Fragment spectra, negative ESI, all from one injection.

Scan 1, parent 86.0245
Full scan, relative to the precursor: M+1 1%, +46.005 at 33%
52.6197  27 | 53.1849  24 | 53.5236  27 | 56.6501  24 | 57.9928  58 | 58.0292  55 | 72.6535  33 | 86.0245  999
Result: Tentative composition C3H4NO2-. Elutes at 1419 s.

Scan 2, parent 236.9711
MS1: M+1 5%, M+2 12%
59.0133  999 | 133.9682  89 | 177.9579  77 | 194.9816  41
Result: Formula candidates: C6H5O8S- 0.61. Top candidate: [M-H]- of C6H6O8S. Low-mass fragments fit 59.0133 C2H3O2-. Elutes at 1421 s.

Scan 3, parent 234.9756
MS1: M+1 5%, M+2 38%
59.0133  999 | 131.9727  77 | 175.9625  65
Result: Formula candidates: C6H4ClN2O6- 0.22. Low-mass fragments fit 59.0133 C2H3O2-. Elutes at 1423 s.

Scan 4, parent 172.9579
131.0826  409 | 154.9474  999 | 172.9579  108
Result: Reads as inorganic or metal-containing ion. A better scan would help confirm this. Elutes at 1424 s.

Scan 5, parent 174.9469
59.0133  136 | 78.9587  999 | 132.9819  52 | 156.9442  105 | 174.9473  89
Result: Reads as inorganic or metal-containing ion. Elutes at 1425 s.

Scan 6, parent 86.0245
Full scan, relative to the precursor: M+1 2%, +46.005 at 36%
57.9929  71 (CNO2-) | 71.0681  30 | 86.0245  999 (C3H4NO2- (precursor))
Result: Ion C3H4NO2-, likely [M-H]- of C3H5NO2; structure open. A better scan would help confirm this. Elutes at 1427 s.
Possible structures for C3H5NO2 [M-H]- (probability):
  Dehydroalanine, C=C(N)C(=O)O 29%
  4,5-dihydro-1,2-oxazol-3-ol, OC1=NOCC1 7%
  other 64%

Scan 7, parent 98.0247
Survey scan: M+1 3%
71.0133  10 (C3H3O2-) | 80.0139  9 (C4H2NO-) | 98.0247  999 (C4H4NO2- (precursor))
Result: Ion C4H4NO2-, likely [M-H]- of C4H5NO2; structure open. Elutes at 1428 s.

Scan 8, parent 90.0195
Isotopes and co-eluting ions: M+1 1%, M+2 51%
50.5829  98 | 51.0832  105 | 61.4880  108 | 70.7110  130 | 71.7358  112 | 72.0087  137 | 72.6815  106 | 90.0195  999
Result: Ion formula C2H4NO3-; adduct and structure open. A better scan would help confirm this. Elutes at 1435 s.

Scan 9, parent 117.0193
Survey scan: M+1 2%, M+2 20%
73.0291  999 (C3H5O2-) | 99.0088  87 (C4H3O3-) | 117.0194  253 (C4H5O4- (precursor))
Result: Likely Succinic acid, O=C(O)CCC(=O)O (C4H6O4, [M-H]-). Elutes at 1439 s.
Possible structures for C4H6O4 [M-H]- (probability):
  Succinic acid, O=C(O)CCC(=O)O 78%
  other 22%

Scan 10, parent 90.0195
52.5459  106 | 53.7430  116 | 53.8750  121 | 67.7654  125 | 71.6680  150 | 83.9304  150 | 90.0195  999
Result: Ion formula C2H4NO3-; adduct and structure open. A better scan would help confirm this. Elutes at 1442 s.

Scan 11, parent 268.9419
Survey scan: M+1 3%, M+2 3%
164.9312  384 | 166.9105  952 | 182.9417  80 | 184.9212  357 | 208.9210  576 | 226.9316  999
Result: Reads as inorganic or metal-containing ion. Elutes at 1444 s.

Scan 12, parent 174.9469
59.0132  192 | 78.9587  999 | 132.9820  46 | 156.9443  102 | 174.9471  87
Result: Reads as inorganic or metal-containing ion. Elutes at 1447 s.

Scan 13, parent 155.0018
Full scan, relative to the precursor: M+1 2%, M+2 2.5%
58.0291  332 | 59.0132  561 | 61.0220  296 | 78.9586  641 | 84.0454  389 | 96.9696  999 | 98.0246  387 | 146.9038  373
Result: Reads as inorganic or metal-containing ion. A better scan would help confirm this. Elutes at 1454 s.

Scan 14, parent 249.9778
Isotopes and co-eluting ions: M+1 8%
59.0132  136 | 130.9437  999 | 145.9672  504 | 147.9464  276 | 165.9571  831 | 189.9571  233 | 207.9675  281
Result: Reads as inorganic or metal-containing ion. Elutes at 1455 s.

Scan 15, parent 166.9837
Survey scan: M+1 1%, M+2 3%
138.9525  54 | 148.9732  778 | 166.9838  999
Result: Reads as inorganic or metal-containing ion. A better scan would help confirm this. Elutes at 1460 s.

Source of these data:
Species: Mus musculus
Instrument: Thermo Exactive Plus Orbitrap
Run details: treatment: cystine starvation plus LPS; material: bone marrow-derived macrophages; method: HILIC, negative mode; genotype: wild type; time: 9 h; chromatography: HILIC; XBridge BEH Amide (150 x 2.1mm, 2.5um)
Data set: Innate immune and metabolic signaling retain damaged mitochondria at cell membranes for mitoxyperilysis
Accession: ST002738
